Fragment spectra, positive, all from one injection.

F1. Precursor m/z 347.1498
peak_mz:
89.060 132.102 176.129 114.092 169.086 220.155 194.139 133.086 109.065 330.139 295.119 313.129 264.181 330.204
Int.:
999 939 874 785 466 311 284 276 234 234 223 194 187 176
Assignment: Small ions: 169.086 C9H13O3+, 132.102 C6H14NO2+, 114.092 C6H12NO+, 109.065 C7H9O+, 89.060 C4H9O2+. Formula: undetermined. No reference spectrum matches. Eluted at 4.2 min.

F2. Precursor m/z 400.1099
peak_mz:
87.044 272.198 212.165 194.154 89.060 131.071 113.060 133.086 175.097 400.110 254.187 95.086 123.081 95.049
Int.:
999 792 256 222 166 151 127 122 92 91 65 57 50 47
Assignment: Small ions: 131.071 C6H11O3+, 123.081 C8H11O+, 113.060 C6H9O2+, 95.086 C7H11+, 89.060 C4H9O2+, 87.044 C4H7O2+. Formula: undetermined. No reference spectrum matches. Eluted at 4.6 min.

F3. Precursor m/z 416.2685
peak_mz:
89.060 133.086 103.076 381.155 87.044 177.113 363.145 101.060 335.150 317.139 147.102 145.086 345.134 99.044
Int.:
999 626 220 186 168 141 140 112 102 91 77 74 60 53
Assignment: Small ions: 147.102 C7H15O3+, 145.086 C7H13O3+, 103.076 C5H11O2+, 101.060 C5H9O2+, 99.044 C5H7O2+, 89.060 C4H9O2+, 87.044 C4H7O2+. Formula: undetermined. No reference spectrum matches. Eluted at 4.9 min.

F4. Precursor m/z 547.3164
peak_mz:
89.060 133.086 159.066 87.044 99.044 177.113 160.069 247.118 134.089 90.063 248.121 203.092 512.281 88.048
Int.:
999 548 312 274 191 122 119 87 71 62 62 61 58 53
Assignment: Best ion formula, uncertain: C23H48NO13+. What was isolated is the M+1 isotope of that ion. Confidence 0.75. Eluted at 4.9 min.

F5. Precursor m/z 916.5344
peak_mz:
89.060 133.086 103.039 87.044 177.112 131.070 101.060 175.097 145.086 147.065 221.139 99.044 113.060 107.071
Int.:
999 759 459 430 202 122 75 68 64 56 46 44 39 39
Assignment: Small ions: 147.065 C6H11O4+, 145.086 C7H13O3+, 131.070 C6H11O3+, 103.039 C4H7O3+, 101.060 C5H9O2+, 89.060 C4H9O2+, 87.044 C4H7O2+. Formula: undetermined. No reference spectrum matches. Eluted at 5.2 min.

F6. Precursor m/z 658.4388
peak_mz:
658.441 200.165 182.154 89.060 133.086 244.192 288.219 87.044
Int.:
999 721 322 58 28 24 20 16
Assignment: Best ion formula, uncertain: C31H64NO13+. The call may need more than this one scan. Confidence 0.56. Eluted at 5.4 min.
Annotated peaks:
- 89.060 C4H9O2+
- 182.154 C11H20NO+
- 200.165 C11H22NO2+
- 658.441 C31H64NO13+ (precursor)

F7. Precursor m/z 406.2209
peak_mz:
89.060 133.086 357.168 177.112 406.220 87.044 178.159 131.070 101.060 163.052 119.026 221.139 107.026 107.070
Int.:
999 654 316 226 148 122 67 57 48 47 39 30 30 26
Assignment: Small ions: 131.070 C6H11O3+, 89.060 C4H9O2+, 87.044 C4H7O2+. Tentative formulas, best first: C20H33NNaO6+ 0.09. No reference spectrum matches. Eluted at 5.8 min.

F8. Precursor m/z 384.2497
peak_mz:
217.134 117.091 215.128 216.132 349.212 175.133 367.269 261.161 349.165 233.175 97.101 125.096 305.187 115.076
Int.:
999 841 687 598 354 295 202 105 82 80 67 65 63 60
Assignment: Mass differences fit H2O + NH3 to 349.212. Tentative formulas, best first: C19H34N3O5+ 0.50. Top candidate: [M+H]+ of C19H33N3O5. If C19H34N3O5+: main product ions: 349.212 C19H29N2O4+, 305.187 C17H25N2O3+, 233.175 C12H25O4+, 215.128 C11H19O4+, 175.133 C9H19O3+, 125.096 C8H13O+, 117.091 C6H13O2+, 115.076 C6H11O2+, 97.101 C7H13+. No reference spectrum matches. Eluted at 6.2 min.

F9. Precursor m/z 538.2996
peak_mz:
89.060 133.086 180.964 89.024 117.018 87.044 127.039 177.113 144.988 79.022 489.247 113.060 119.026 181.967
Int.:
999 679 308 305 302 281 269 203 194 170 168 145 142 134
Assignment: Small ions: 127.039 C6H7O3+, 117.018 C4H5O4+, 113.060 C6H9O2+, 89.060 C4H9O2+, 89.024 C3H5O3+, 87.044 C4H7O2+. Formula: undetermined. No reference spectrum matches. Eluted at 6.3 min.

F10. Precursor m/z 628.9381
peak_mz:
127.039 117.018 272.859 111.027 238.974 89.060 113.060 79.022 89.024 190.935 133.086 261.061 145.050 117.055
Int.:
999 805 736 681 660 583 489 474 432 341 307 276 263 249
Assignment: Small ions: 145.050 C6H9O4+, 127.039 C6H7O3+, 117.055 C5H9O3+, 117.018 C4H5O4+, 113.060 C6H9O2+, 89.060 C4H9O2+, 89.024 C3H5O3+. Formula: undetermined. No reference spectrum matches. Eluted at 6.6 min.

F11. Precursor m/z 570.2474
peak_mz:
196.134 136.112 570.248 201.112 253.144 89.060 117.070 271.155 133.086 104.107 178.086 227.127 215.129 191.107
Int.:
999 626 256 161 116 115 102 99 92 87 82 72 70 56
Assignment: Small ions: 136.112 C9H14N+, 117.070 C9H9+, 104.107 C5H14NO+, 89.060 C4H9O2+. Tentative formulas, best first: C27H41NO10P+ 0.31. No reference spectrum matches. Eluted at 6.8 min.

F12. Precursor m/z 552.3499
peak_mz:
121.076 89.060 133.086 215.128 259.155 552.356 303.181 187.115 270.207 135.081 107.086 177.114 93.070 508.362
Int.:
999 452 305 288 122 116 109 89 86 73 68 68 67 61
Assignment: Small ions: 135.081 C9H11O+, 121.076 C7H9N2+, 107.086 C8H11+, 93.070 C7H9+, 89.060 C4H9O2+. Formula: undetermined. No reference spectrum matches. Eluted at 7.5 min.

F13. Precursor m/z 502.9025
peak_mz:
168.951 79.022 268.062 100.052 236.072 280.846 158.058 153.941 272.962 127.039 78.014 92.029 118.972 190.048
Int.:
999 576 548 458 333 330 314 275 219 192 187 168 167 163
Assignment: Small ions: 127.039 C6H7O3+. Formula: undetermined. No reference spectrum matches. Eluted at 7.5 min.

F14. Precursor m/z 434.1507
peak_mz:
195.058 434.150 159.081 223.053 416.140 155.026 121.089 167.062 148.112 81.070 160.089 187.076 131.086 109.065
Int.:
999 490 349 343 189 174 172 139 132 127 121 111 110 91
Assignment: Mass differences fit H2O to 416.140. Small ions: 148.112 C10H14N+, 131.086 C10H11+, 109.065 C7H9O+, 81.070 C6H9+. Tentative formulas, best first: C20H30Cl2NO5+ 0.09. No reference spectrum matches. Eluted at 7.8 min.

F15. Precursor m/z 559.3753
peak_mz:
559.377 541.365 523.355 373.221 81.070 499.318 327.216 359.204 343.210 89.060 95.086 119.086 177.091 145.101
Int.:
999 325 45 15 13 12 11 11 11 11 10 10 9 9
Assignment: Best ion formula, uncertain: C32H51N2O6+. Confidence 0.71. Eluted at 8.2 min.
Annotated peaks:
- 81.070 C6H9+
- 523.355 C32H47N2O4+ loss of 2 H2O
- 541.365 C32H49N2O5+ loss of H2O
- 559.377 C32H51N2O6+ (precursor)

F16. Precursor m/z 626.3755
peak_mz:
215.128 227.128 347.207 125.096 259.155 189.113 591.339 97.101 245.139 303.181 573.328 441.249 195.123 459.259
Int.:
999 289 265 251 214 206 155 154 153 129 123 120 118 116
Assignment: Ion C29H56NO13+, likely [M+NH4]+ of C29H52O13; structure open. This scan alone may not settle the call. Confidence 0.83. Eluted at 8.3 min.
Annotated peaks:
- 97.101 C7H13+
- 125.096 C8H13O+
- 189.113 C9H17O4+
- 195.123 C8H19O5+
- 215.128 C11H19O4+
- 227.128 C12H19O4+
- 245.139 C12H21O5+
- 259.155 C13H23O5+
- 303.181 C15H27O6+
- 347.207 C17H31O7+
- 573.328 C29H49O11+ loss of 2 H2O + NH3
- 591.339 C29H51O12+ loss of H2O + NH3
Possible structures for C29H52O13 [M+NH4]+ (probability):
- 17% O=C(O)CCCCCCCC(=O)OCCOCCOCCOCCOCCOCCOC(=O)CCCCCCC(=O)O (in silico)
- 83% other

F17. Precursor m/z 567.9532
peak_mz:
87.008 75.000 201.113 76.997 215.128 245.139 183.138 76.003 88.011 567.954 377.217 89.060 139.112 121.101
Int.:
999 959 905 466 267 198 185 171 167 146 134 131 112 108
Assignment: Small ions: 139.112 C9H15O+, 121.101 C9H13+, 89.060 C4H9O2+, 87.008 C3H3O3+. Formula: undetermined. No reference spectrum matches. Eluted at 8.8 min.

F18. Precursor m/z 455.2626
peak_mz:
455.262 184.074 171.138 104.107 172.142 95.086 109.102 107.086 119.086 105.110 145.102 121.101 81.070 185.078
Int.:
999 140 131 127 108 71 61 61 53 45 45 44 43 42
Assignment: Small ions: 171.138 C10H19O2+, 145.102 C11H13+, 121.101 C9H13+, 119.086 C9H11+, 109.102 C8H13+, 107.086 C8H11+, 104.107 C5H14NO+, 95.086 C7H11+, 81.070 C6H9+. Formula: undetermined. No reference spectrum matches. Eluted at 9.4 min.

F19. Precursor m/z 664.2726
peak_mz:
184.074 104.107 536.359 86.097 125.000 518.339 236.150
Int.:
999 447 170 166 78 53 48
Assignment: Small ions: 104.107 C5H14NO+, 86.097 C5H12N+. Formula: undetermined. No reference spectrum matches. Eluted at 9.5 min.

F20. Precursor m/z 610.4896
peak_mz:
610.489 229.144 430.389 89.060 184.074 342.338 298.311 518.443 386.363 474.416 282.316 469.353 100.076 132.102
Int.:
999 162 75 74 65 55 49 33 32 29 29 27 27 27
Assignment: Tentative formulas, best first: C32H68NO9+ 0.80. If C32H68NO9+: fragment formulas: 518.443 C29H60NO6+, 474.416 C27H56NO5+, 430.389 C25H52NO4+, 386.363 C23H48NO3+, 342.338 C21H44NO2+, 298.311 C19H40NO+, 282.316 C19H40N+, 229.144 C12H21O4+, 132.102 C6H14NO2+, 100.076 C5H10NO+. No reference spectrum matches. Eluted at 10.5 min.

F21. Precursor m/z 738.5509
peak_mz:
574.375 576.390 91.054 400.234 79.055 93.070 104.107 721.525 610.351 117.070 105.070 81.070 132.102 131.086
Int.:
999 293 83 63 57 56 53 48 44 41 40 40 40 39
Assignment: Best ion formula, uncertain: C42H76NO9+. This scan alone may not settle the call. Much of the strong signal is not assigned to this ion. Eluted at 12.8 min.

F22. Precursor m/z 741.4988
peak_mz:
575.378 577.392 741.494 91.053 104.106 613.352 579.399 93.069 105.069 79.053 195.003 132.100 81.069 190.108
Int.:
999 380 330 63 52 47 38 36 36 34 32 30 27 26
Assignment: Best ion formula, uncertain: C46H71NaO4P+. This ion alone may not settle the call. Eluted at 13.0 min.

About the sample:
Source given for the study: environmental samples
Acquired on: Q Exactive
Preparation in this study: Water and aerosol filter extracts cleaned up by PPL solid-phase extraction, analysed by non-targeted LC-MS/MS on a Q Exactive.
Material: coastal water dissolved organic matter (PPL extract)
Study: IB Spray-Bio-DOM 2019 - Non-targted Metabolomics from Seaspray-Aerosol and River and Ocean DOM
